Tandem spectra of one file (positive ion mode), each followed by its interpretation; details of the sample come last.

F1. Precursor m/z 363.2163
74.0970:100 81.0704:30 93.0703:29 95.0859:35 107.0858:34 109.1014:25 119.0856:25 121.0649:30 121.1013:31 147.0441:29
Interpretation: C21H31O5+; most likely C21H30O5 as [M+H]+. No structure assigned. Confidence 0.84. tR 8.0 min.
Candidates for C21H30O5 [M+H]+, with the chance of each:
  COC1C=C(CCC2(C)C(C)CCC3(C)C(C(=O)O)=CCCC32)C(=O)O1 7%
  COC1C=C(C(=O)O)C2(C)CCC(C)C(C)(CCC3=CCOC3=O)C2C1 7%
  C=C1CCC2C(C)(C(=O)O)CCCC2(C)C1CCC1=CC(OC)OC1=O 7%
  something else 79%
Fragment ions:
  147.0441 = C9H7O2+
  121.0649 = C8H9O+
  119.0856 = C9H11+
  109.1014 = C8H13+
  107.0858 = C8H11+
  95.0859 = C7H11+
  93.0703 = C7H9+
  81.0704 = C6H9+

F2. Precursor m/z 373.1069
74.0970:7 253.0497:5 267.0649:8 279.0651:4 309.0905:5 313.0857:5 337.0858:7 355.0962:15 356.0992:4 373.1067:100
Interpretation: Best ion formula, uncertain: C23H17O5+. Confidence 0.65. tR 8.0 min.
Fragment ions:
  373.1067 = C23H17O5+ precursor
  355.0962 = C23H15O4+ loss of H2O
  337.0858 = C23H13O3+ loss of 2 H2O
  313.0857 = C21H13O3+ loss of C2H4O2
  309.0905 = C22H13O2+ loss of CH2O2 + H2O
  279.0651 = C17H11O4+ loss of C6H6O
  267.0649 = C16H11O4+
  253.0497 = C15H9O4+

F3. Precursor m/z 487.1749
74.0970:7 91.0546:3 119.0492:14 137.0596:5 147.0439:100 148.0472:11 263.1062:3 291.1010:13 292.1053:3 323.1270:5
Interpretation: C29H27O7+; most likely C29H26O7 as [M+H]+. No structure assigned. Confidence 0.82. tR 7.7 min.
Fragment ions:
  291.1010 = C19H15O3+
  147.0439 = C9H7O2+
  137.0596 = C8H9O2+
  119.0492 = C8H7O+

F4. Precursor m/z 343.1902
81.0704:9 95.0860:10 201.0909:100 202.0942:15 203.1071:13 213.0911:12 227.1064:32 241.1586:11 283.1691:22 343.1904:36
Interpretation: C21H27O4+; most likely C21H26O4 as [M+H]+. No structure assigned. Confidence 0.84. tR 8.0 min.
Fragment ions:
  343.1904 = C21H27O4+ precursor
  283.1691 = C19H23O2+ loss of C2H4O2
  241.1586 = C17H21O+
  227.1064 = C15H15O2+
  213.0911 = C14H13O2+
  203.1071 = C13H15O2+
  201.0909 = C13H13O2+
  95.0860 = C7H11+
  81.0704 = C6H9+

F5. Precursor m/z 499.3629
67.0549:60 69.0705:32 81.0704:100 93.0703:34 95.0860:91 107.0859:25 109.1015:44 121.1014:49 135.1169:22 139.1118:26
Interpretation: Low-mass fragments fit 139.1118 C9H15O+, 109.1015 C8H13+, 107.0859 C8H11+, 95.0860 C7H11+, 93.0703 C7H9+. tR 7.9 min.

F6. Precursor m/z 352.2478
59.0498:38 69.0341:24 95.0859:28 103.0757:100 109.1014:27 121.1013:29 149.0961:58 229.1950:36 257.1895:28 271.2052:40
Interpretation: C20H34NO4+; most likely C20H30O4 as [M+NH4]+. No structure assigned. Confidence 0.89. tR 7.7 min.
Fragment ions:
  271.2052 = C19H27O+ loss of CH7NO3
  257.1895 = C18H25O+ loss of C2H9NO3
  229.1950 = C17H25+
  109.1014 = C8H13+
  103.0757 = C5H11O2+
  95.0859 = C7H11+
  69.0341 = C4H5O+
  59.0498 = C3H7O+

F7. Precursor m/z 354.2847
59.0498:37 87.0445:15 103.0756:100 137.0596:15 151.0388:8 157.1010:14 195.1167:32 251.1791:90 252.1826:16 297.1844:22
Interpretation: C17H40NO6+; most likely C17H36O6 as [M+NH4]+. No structure assigned. A better scan would help confirm this. Confidence 0.88. tR 7.7 min.
Candidates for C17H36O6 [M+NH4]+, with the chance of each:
  CCCCOCCOCCOCOCCOCCOCCCC 38%
  something else 62%
Fragment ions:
  137.0596 = C8H9O2+
  103.0756 = C5H11O2+
  87.0445 = C4H7O2+
  59.0498 = C3H7O+

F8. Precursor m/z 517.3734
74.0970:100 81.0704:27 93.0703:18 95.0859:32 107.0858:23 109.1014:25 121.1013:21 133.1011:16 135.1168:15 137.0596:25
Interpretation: Low-mass fragments fit 109.1014 C8H13+, 107.0858 C8H11+, 95.0859 C7H11+, 93.0703 C7H9+, 81.0704 C6H9+, 74.0970 C4H12N+. tR 8.0 min.

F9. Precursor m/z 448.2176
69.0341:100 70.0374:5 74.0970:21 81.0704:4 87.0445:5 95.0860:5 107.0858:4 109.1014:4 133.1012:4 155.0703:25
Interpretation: Best ion formula, uncertain: C20H34NO10+. Confidence 0.73. tR 7.7 min.
Fragment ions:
  155.0703 = C8H11O3+
  109.1014 = C8H13+
  107.0858 = C8H11+
  95.0860 = C7H11+
  87.0445 = C4H7O2+
  69.0341 = C4H5O+

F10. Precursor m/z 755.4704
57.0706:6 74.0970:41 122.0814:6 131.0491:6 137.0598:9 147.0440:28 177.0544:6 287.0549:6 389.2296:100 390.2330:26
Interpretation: Low-mass fragments fit 137.0598 C8H9O2+, 122.0814 C4H12NO3+. tR 7.8 min.

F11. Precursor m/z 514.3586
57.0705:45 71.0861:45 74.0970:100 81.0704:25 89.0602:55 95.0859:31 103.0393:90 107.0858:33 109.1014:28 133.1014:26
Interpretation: The ion is C24H52NO10+. A better scan would help confirm this. Confidence 0.92. tR 7.7 min.
Fragment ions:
  109.1014 = C8H13+
  107.0858 = C8H11+
  103.0393 = C4H7O3+
  95.0859 = C7H11+
  89.0602 = C4H9O2+
  81.0704 = C6H9+
  71.0861 = C5H11+
  57.0705 = C4H9+

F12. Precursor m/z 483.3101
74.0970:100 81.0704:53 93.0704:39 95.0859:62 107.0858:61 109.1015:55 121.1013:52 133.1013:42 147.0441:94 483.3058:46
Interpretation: Best ion formula, uncertain: C30H43O5+. This ion alone may not settle the call. Confidence 0.71. tR 7.8 min.
Fragment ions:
  483.3058 = C30H43O5+ precursor
  147.0441 = C9H7O2+
  109.1015 = C8H13+
  107.0858 = C8H11+
  95.0859 = C7H11+
  93.0704 = C7H9+
  81.0704 = C6H9+

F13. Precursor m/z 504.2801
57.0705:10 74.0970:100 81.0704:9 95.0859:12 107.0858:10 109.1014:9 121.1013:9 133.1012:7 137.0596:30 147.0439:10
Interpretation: Low-mass fragments fit 109.1014 C8H13+, 107.0858 C8H11+, 95.0859 C7H11+, 81.0704 C6H9+. tR 7.7 min.

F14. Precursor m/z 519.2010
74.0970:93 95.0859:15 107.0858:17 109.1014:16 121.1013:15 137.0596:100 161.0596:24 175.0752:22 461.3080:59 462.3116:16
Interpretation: Best ion formula, uncertain: C30H31O8+. Confidence 0.66. tR 7.7 min.
Fragment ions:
  175.0752 = C11H11O2+
  161.0596 = C10H9O2+
  137.0596 = C8H9O2+
  109.1014 = C8H13+
  107.0858 = C8H11+
  95.0859 = C7H11+

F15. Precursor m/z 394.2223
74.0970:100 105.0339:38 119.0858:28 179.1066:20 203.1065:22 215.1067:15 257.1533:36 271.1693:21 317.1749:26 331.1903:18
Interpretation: Best ion formula, uncertain: C21H32NO6+. Confidence 0.84. tR 7.8 min.
Fragment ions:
  331.1903 = C20H27O4+ loss of CH5NO2
  317.1749 = C19H25O4+ loss of C2H7NO2
  271.1693 = C18H23O2+
  257.1533 = C17H21O2+
  215.1067 = C14H15O2+
  203.1065 = C13H15O2+
  179.1066 = C11H15O2+
  119.0858 = C9H11+
  105.0339 = C7H5O+

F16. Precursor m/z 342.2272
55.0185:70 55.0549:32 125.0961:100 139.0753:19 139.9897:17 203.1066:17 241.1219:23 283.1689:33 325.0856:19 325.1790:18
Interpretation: C18H32NO5+; most likely C18H28O5 as [M+NH4]+. No structure assigned. Confidence 0.84. tR 7.7 min.
Fragment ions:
  139.0753 = C8H11O2+
  125.0961 = C8H13O+
  55.0549 = C4H7+
  55.0185 = C3H3O+

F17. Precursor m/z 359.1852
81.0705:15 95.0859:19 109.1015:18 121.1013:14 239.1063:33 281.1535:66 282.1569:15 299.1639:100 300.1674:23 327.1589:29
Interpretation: C21H27O5+; most likely C21H26O5 as [M+H]+. No structure assigned. Confidence 0.84. tR 7.9 min.
Fragment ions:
  327.1589 = C20H23O4+ loss of CH4O
  299.1639 = C19H23O3+ loss of C2H4O2
  281.1535 = C19H21O2+ loss of C2H6O3
  239.1063 = C16H15O2+
  109.1015 = C8H13+
  95.0859 = C7H11+
  81.0705 = C6H9+

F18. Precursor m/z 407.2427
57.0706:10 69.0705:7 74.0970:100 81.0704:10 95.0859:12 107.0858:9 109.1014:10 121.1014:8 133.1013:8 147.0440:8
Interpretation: Low-mass fragments fit 109.1014 C8H13+, 107.0858 C8H11+, 95.0859 C7H11+. tR 8.0 min.

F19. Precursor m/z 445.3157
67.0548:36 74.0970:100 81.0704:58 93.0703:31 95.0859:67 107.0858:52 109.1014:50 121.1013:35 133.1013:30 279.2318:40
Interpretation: Low-mass fragments fit 109.1014 C8H13+, 107.0858 C8H11+, 95.0859 C7H11+, 93.0703 C7H9+, 81.0704 C6H9+. tR 7.8 min.

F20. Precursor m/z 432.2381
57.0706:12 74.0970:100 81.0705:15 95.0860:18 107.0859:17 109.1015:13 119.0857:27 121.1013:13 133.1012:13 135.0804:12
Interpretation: Best ion formula, uncertain: C24H34NO6+. This ion alone may not settle the call. Confidence 0.58. tR 7.9 min.
Fragment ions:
  135.0804 = C9H11O+
  119.0857 = C9H11+
  109.1015 = C8H13+
  107.0859 = C8H11+
  95.0860 = C7H11+
  81.0705 = C6H9+
  57.0706 = C4H9+

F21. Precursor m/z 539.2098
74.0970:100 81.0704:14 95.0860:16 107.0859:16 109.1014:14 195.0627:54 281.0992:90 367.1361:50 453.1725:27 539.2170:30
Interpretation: Low-mass fragments fit 109.1014 C8H13+, 107.0859 C8H11+, 95.0860 C7H11+, 81.0704 C6H9+. tR 7.8 min.

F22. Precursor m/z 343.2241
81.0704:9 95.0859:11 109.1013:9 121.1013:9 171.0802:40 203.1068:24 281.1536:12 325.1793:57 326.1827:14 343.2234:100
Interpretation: C20H32NaO3+; most likely C20H32O3 as [M+Na]+. No structure assigned. This ion alone may not settle the call. Confidence 0.76. tR 7.7 min.
Fragment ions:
  343.2234 = C20H32NaO3+ precursor
  203.1068 = C13H15O2+
  171.0802 = C12H11O+
  109.1013 = C8H13+
  95.0859 = C7H11+
  81.0704 = C6H9+

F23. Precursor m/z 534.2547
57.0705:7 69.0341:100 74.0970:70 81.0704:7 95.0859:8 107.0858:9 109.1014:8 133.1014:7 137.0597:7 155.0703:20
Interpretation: Low-mass fragments fit 155.0703 C8H11O3+, 109.1014 C8H13+, 107.0858 C8H11+, 95.0859 C7H11+, 81.0704 C6H9+. tR 7.8 min.

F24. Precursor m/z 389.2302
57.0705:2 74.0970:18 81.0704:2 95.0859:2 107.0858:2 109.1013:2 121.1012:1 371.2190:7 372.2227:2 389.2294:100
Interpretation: Best ion formula, uncertain: C21H34NaO5+. This ion alone may not settle the call. tR 7.8 min.

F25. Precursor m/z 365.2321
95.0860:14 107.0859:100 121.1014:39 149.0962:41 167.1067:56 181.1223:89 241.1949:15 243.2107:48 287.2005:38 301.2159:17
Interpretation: C21H33O5+; most likely C21H32O5 as [M+H]+. No structure assigned. Confidence 0.79. tR 7.8 min.
Fragment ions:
  301.2159 = C20H29O2+ loss of CH2O2 + H2O
  287.2005 = C19H27O2+ loss of C2H6O3
  243.2107 = C18H27+
  241.1949 = C18H25+
  181.1223 = C11H17O2+
  167.1067 = C10H15O2+
  107.0859 = C8H11+
  95.0860 = C7H11+

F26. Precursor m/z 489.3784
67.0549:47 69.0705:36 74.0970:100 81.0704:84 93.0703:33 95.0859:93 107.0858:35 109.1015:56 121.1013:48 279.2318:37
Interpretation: Best ion formula, uncertain: C27H53O7+. This ion alone may not settle the call. Confidence 0.78. tR 7.7 min.
Fragment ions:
  109.1015 = C8H13+
  107.0858 = C8H11+
  95.0859 = C7H11+
  93.0703 = C7H9+
  81.0704 = C6H9+
  69.0705 = C5H9+
  67.0549 = C5H7+

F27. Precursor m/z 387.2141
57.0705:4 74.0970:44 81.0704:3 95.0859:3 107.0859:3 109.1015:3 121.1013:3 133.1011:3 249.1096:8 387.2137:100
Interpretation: C21H32NaO5+; most likely C21H32O5 as [M+Na]+. No structure assigned. tR 7.9 min.

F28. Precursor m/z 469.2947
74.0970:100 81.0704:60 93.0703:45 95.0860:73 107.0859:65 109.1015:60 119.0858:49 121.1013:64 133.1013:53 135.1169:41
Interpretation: Best ion formula, uncertain: C29H41O5+. Confidence 0.77. tR 8.0 min.
Fragment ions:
  119.0858 = C9H11+
  109.1015 = C8H13+
  107.0859 = C8H11+
  95.0860 = C7H11+
  93.0703 = C7H9+
  81.0704 = C6H9+

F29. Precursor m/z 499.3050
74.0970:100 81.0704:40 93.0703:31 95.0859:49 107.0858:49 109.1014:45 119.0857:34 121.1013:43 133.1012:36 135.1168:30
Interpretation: Best ion formula, uncertain: C30H43O6+. Confidence 0.82. tR 7.8 min.
Fragment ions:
  119.0857 = C9H11+
  109.1014 = C8H13+
  107.0858 = C8H11+
  95.0859 = C7H11+
  93.0703 = C7H9+
  81.0704 = C6H9+

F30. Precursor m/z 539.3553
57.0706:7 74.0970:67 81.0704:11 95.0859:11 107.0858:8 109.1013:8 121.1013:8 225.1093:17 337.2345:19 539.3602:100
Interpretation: Low-mass fragments fit 109.1013 C8H13+, 107.0858 C8H11+, 95.0859 C7H11+, 81.0704 C6H9+. tR 7.9 min.

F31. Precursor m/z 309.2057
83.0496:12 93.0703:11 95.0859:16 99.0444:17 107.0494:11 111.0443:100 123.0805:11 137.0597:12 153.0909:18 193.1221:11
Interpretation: Tentatively the lipid FA 18:4;O2 (C18H28O4, [M+H]+). Confidence 0.55. tR 7.7 min.
Fragment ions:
  193.1221 = C12H17O2+
  153.0909 = C9H13O2+
  137.0597 = C8H9O2+
  123.0805 = C8H11O+
  111.0443 = C6H7O2+
  107.0494 = C7H7O+
  99.0444 = C5H7O2+
  95.0859 = C7H11+
  93.0703 = C7H9+
  83.0496 = C5H7O+

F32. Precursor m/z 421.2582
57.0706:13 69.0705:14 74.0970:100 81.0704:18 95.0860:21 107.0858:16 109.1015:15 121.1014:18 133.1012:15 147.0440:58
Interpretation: Best ion formula, uncertain: C24H37O6+. This ion alone may not settle the call. Confidence 0.75. tR 7.8 min.
Fragment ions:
  147.0440 = C9H7O2+
  109.1015 = C8H13+
  107.0858 = C8H11+
  95.0860 = C7H11+
  81.0704 = C6H9+
  69.0705 = C5H9+
  57.0706 = C4H9+

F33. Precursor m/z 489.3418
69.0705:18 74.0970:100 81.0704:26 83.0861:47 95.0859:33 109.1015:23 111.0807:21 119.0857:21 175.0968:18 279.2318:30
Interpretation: Low-mass fragments fit 119.0857 C9H11+, 111.0807 C7H11O+, 109.1015 C8H13+, 95.0859 C7H11+, 83.0861 C6H11+. tR 7.8 min.

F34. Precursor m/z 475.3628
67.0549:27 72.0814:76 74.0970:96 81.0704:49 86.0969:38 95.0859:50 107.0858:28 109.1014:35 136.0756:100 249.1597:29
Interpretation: Low-mass fragments fit 136.0756 C8H10NO+, 109.1014 C8H13+, 107.0858 C8H11+, 95.0859 C7H11+, 86.0969 C5H12N+, 81.0704 C6H9+, 74.0970 C4H12N+. tR 7.8 min.

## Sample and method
Source given for the study: environmental samples
Acquired on: Q Exactive HF
Preparation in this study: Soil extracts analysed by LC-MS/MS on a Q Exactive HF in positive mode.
Setting: forest
Material: forest soil
Method: positive mode LC-MS/MS, Q Exactive HF
Data set: Tuebingen Forest Soil Meta-Metabolome
Tags: Soil, Meta-Metabolome
MassIVE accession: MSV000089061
